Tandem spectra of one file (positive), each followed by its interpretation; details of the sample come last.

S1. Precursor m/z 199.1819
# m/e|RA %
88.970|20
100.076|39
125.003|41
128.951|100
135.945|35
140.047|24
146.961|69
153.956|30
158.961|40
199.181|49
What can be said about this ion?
Tentative composition C11H23N2O+. This spectrum alone may not be enough to confirm it. Much of the strong signal is not assigned to this ion. Observed at 3.3 min.

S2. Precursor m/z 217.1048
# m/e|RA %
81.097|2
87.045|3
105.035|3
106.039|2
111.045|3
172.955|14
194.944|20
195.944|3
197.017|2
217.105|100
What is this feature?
No formula scored well. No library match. Observed at 3.4 min.

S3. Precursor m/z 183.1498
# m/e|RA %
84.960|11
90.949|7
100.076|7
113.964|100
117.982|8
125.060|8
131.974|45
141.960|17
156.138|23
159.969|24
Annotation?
Tentative composition C10H19N2O+. A better scan would help confirm this. Much of the strong signal is not assigned to this ion. Observed at 3.4 min.

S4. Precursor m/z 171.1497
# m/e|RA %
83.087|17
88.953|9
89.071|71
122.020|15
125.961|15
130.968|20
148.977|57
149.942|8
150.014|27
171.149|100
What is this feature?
Tentative composition C9H19N2O+. Observed at 3.4 min.

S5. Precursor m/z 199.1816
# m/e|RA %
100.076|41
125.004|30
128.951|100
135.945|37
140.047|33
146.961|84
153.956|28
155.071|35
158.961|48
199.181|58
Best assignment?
Tentative composition C11H23N2O+. This spectrum alone may not be enough to confirm it. Much of the strong signal is not assigned to this ion. Observed at 3.4 min.

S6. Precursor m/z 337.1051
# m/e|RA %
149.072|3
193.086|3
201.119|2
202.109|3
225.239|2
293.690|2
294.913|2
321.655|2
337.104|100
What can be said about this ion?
Tentative composition C18H18NaO5+. A better scan would help confirm this. Observed at 3.5 min.

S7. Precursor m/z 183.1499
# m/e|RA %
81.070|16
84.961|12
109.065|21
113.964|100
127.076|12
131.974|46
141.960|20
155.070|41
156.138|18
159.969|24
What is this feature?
Tentative composition C10H19N2O+. A better scan would help confirm this. Much of the strong signal is not assigned to this ion. Observed at 3.5 min.

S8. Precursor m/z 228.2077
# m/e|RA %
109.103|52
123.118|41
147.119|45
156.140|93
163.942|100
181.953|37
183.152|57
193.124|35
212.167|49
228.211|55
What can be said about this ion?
Tentative composition C12H26N3O+. This spectrum alone may not be enough to confirm it. Observed at 3.5 min.

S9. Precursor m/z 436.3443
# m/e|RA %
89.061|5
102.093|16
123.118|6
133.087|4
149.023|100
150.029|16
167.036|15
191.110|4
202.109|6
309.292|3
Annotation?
Composition C26H46NO4+; not identified further. Class: Benzene and substituted derivatives. A better scan would help confirm this. Confidence 0.94. Observed at 3.5 min.
Assigned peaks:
  202.109 C9H16NO4+
  149.023 C8H5O3+
  123.118 C9H15+
Chance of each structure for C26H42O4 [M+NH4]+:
  Dinonyl phthalate, CCCCCCCCCOC(=O)c1ccccc1C(=O)OCCCCCCCCC, p=22%
  2-octadecoxycarbonylbenzoic acid, CCCCCCCCCCCCCCCCCCOC(=O)c1ccccc1C(=O)O, p=6%
  Octyl decyl phthalate, CCCCCCCCCCOC(=O)c1ccccc1C(=O)OCCCCCCCC, p=4%
  something else, p=68%

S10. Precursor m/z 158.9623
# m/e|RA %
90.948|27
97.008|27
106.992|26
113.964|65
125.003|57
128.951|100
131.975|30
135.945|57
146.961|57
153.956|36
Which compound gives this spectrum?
Likely inorganic or metal-containing ion. Confidence 0.80. Observed at 3.6 min.

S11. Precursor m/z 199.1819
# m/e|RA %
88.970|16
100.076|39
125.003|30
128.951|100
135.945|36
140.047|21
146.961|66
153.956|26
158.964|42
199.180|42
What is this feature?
Tentative composition C11H23N2O+. This spectrum alone may not be enough to confirm it. Much of the strong signal is not assigned to this ion. Observed at 3.6 min.

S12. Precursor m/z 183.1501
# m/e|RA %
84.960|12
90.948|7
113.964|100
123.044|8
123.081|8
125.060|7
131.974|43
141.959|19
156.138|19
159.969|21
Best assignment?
Tentative composition C10H19N2O+. A better scan would help confirm this. Much of the strong signal is not assigned to this ion. Observed at 3.6 min.

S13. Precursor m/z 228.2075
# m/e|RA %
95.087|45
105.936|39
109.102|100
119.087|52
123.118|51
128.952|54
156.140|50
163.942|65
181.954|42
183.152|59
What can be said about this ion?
Tentative composition C12H26N3O+. This spectrum alone may not be enough to confirm it. Observed at 3.6 min.

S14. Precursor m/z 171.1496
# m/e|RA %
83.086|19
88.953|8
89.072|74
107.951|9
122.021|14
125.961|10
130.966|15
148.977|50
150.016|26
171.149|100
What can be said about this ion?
Ion C9H19N2O+, likely [M+H]+ of C9H18N2O; structure open. Observed at 3.6 min.

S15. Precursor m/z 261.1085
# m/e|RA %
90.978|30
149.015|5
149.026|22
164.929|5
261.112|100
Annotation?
Tentative composition C13H18NaO4+. A better scan would help confirm this. Observed at 3.6 min.

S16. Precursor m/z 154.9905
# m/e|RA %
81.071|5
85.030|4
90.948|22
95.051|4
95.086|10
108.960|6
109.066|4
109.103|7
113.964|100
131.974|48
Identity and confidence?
Likely iron adduct ion: FeC4H7N2O+. Confidence 0.92. Observed at 3.6 min.

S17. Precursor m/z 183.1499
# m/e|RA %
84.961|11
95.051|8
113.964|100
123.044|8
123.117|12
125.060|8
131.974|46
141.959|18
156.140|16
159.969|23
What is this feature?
Tentative composition C10H19N2O+. A better scan would help confirm this. Much of the strong signal is not assigned to this ion. Observed at 3.7 min.

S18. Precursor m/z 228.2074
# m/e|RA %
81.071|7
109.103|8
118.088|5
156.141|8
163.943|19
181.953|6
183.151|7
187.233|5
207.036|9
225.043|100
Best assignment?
Tentative composition C12H26N3O+. This spectrum alone may not be enough to confirm it. Observed at 3.7 min.

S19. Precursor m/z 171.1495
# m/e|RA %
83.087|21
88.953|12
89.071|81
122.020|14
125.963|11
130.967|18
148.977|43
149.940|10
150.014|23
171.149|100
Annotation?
Ion C9H19N2O+, likely [M+H]+ of C9H18N2O; structure open. Observed at 3.7 min.

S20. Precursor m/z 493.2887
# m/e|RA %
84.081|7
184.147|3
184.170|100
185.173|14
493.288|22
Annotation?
Tentative composition C24H42N2NaO7+. A better scan would help confirm this. Confidence 0.72. Observed at 3.7 min.
Assigned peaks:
  493.288 C24H42N2NaO7+ precursor
  184.170 C11H22NO+
  84.081 C5H10N+

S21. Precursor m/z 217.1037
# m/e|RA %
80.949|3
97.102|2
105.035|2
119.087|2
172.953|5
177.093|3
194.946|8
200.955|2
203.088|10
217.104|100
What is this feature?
Likely inorganic or metal-containing ion. A better scan would help confirm this. Confidence 0.76. Observed at 3.8 min.

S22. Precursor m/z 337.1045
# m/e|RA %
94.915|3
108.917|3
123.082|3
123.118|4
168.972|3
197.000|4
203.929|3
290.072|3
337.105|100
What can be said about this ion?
Composition C18H18NaO5+; not identified further. Another ion of the same compound would help confirm this. Observed at 3.8 min.

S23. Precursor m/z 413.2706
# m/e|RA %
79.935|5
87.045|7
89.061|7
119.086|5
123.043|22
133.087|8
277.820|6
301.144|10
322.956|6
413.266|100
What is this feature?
Low-mass fragments fit 133.087 C6H13O3+, 119.086 C9H11+, 89.061 C4H9O2+, 87.045 C4H7O2+. Often a marker: 133.087 (polyethylene glycol unit), 89.061 (polyethylene glycol unit); isomers are possible. No formula scored well. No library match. Observed at 3.8 min.

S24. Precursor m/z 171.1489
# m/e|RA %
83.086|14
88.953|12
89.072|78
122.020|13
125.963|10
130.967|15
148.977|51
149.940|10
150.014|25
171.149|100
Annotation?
Composition C9H19N2O+; not identified further. A better scan would help confirm this. Observed at 3.9 min.

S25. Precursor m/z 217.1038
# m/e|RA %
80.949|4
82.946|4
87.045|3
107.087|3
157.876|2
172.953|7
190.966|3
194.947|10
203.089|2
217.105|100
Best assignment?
Likely inorganic or metal-containing ion. A better scan would help confirm this. Confidence 0.67. Observed at 3.9 min.

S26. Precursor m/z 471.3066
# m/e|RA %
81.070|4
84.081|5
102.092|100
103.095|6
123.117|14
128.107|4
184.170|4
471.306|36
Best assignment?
Tentative composition C24H43N2O7+. Confidence 0.80. Observed at 3.9 min.
Assigned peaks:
  471.306 C24H43N2O7+ precursor
  128.107 C7H14NO+
  123.117 C9H15+
  102.092 C5H12NO+
  84.081 C5H10N+
  81.070 C6H9+

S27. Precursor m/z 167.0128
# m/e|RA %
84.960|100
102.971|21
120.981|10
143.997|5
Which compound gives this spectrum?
Likely inorganic or metal-containing ion. Confidence 0.80. Observed at 3.9 min.

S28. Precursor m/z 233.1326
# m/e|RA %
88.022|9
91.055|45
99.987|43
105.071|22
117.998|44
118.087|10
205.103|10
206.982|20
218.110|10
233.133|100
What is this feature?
Composition C18H17+; not identified further. A better scan would help confirm this. Observed at 3.9 min.

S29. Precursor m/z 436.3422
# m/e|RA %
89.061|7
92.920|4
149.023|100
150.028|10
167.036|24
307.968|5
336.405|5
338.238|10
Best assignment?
Ion C26H46NO4+, likely [M+NH4]+ of C26H42O4; structure open. Class: Benzene and substituted derivatives. Confidence 0.82. Observed at 3.9 min.
Assigned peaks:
  149.023 C8H5O3+
Chance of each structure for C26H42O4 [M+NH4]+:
  Dinonyl phthalate, CCCCCCCCCOC(=O)c1ccccc1C(=O)OCCCCCCCCC, p=10%
  dinonan-2-yl benzene-1,3-dicarboxylate, CCCCCCCC(C)OC(=O)c1cccc(C(=O)OC(C)CCCCCCC)c1, p=3%
  Di(2,6-dimethyl-4-heptyl) phthalate, CC(C)CC(CC(C)C)OC(=O)c1ccccc1C(=O)OC(CC(C)C)CC(C)C, p=3%
  something else, p=84%

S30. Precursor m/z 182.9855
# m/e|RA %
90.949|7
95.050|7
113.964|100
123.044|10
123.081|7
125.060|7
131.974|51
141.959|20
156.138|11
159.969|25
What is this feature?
Likely iron adduct ion: FeC5H7N2O2+. A better scan would help confirm this. Confidence 0.92. Observed at 3.9 min.

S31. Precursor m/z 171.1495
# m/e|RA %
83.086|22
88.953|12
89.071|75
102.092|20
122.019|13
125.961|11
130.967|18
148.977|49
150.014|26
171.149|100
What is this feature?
Ion C9H19N2O+, likely [M+H]+ of C9H18N2O; structure open. Observed at 3.9 min.

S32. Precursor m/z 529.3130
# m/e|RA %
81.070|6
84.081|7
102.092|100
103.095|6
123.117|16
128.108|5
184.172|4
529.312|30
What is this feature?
Low-mass fragments fit 128.108 C7H14NO+, 123.117 C9H15+, 84.081 C5H10N+, 81.070 C6H9+. Candidate ion formulas, none certain: C26H45N2O9+ 0.15. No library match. Observed at 4.0 min.

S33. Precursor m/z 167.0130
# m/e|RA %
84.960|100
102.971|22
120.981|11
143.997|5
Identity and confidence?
Likely inorganic or metal-containing ion. Confidence 0.80. Observed at 4.0 min.

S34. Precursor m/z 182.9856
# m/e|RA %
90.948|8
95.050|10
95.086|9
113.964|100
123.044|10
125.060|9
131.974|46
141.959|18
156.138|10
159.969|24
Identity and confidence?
Likely iron adduct ion: FeC5H7N2O2+. A better scan would help confirm this. Confidence 0.92. Observed at 4.0 min.

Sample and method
Listed for the study as a whole: Homo sapiens, environmental samples
Acquired on: Orbitrap (Q-Exactive)
Study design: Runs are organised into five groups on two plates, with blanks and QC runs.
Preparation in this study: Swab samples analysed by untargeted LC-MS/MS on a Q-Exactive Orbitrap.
Sample: material: swab
Repository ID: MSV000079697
